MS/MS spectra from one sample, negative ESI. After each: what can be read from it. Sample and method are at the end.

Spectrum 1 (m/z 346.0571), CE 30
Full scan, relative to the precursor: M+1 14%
strong (>30%): 78.958 [O3P- metaphosphate] 96.969 [H2O4P- dihydrogen phosphate]
medium (5-30%): 134.047 [C5H4N5- deprotonated adenine] 164.921 346.058 [precursor]
Result: [M-H]- of C10H14N5O7P, probably adenosine 5'-monophosphate, Nc1ncnc2c1ncn2C1OC(COP(=O)(O)O)C(O)C1O. Class: Purine nucleotides. Estimated probability 0.85. Eluted at 1.4 min.
Possible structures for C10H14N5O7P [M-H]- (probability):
  adenosine 5'-monophosphate, Nc1ncnc2c1ncn2C1OC(COP(=O)(O)O)C(O)C1O, p=85%
  something else, p=15%

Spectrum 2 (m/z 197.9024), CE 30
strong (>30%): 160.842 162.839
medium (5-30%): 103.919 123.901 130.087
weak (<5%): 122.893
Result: Likely inorganic or metal-containing ion. Estimated probability 0.80. The spectrum may be mixed. Eluted at 1.4 min.

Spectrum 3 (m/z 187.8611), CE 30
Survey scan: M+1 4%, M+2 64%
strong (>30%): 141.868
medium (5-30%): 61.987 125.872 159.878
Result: Likely inorganic or metal-containing ion. Estimated probability 0.80. Eluted at 1.4 min.

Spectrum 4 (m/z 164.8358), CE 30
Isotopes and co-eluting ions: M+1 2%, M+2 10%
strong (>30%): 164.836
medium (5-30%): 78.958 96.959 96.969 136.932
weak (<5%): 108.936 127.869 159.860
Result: Likely inorganic or metal-containing ion. Estimated probability 0.80. Eluted at 1.4 min.

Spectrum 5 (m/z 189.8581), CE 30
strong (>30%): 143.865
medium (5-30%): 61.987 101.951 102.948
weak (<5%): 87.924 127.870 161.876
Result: Likely inorganic or metal-containing ion. This scan alone may not settle the call. Estimated probability 0.78. Eluted at 1.4 min.

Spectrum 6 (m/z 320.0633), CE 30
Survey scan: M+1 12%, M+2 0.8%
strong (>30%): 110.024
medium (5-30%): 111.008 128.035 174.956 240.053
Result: Formula: undetermined. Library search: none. Eluted at 1.4 min.

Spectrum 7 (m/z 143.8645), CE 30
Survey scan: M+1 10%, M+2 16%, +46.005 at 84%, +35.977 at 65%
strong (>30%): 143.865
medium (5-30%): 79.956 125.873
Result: Likely inorganic or metal-containing ion. This scan alone may not settle the call. Estimated probability 0.78. Eluted at 1.4 min.

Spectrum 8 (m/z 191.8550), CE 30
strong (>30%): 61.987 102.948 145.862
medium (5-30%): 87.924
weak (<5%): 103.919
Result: Likely inorganic or metal-containing ion. Estimated probability 0.80. Eluted at 1.4 min.

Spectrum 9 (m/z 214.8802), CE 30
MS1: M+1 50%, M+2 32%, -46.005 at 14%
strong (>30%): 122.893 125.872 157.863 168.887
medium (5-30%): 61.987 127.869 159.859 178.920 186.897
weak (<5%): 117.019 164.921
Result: Likely inorganic or metal-containing ion. Estimated probability 0.80. Eluted at 1.4 min.

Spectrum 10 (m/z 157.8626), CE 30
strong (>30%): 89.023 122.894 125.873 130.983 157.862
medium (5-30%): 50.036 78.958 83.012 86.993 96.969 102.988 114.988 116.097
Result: Likely inorganic or metal-containing ion. Estimated probability 0.80. Eluted at 1.4 min.

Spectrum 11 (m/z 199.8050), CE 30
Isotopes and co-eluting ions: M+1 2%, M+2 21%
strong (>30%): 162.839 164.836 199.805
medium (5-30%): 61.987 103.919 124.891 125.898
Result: Likely inorganic or metal-containing ion. This scan alone may not settle the call. Estimated probability 0.78. Eluted at 1.4 min.

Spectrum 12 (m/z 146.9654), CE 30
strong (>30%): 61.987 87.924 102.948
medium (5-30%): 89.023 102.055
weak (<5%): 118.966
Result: Likely inorganic or metal-containing ion. Estimated probability 0.80. The spectrum may be mixed. Eluted at 1.4 min.

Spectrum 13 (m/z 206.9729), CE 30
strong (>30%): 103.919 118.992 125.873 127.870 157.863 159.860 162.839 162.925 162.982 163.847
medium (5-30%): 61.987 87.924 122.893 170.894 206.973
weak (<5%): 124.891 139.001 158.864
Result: Likely inorganic or metal-containing ion. Estimated probability 0.80. The spectrum may be mixed. Eluted at 1.5 min.

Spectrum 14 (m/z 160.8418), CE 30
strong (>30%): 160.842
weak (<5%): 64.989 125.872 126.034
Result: Likely inorganic or metal-containing ion. This scan alone may not settle the call. Estimated probability 0.78. Eluted at 1.5 min.

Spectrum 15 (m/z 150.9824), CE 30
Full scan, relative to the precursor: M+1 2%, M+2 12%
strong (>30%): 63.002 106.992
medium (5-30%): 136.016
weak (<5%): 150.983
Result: Tentative composition C2H3N2O4S-. Estimated probability 0.64. Eluted at 1.5 min.

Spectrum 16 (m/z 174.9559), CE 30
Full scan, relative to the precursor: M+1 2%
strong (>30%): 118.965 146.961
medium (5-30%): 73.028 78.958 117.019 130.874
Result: Probably not a sample metabolite as such: calcium adduct ion, CaC3H3O6-. Estimated probability 0.89. Eluted at 1.5 min.

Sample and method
Species: Homo sapiens
Acquired on: Thermo Q Exactive Orbitrap
This injection: time: 24 h; method: negative mode, reversed phase; material: cultured cells; strain: T24 bladder cancer cell line; treatment: normoxia (control); chromatography: Reversed phase; Acquity UPLC HSS T3 (150 x 2.1mm,1.8um)
Study: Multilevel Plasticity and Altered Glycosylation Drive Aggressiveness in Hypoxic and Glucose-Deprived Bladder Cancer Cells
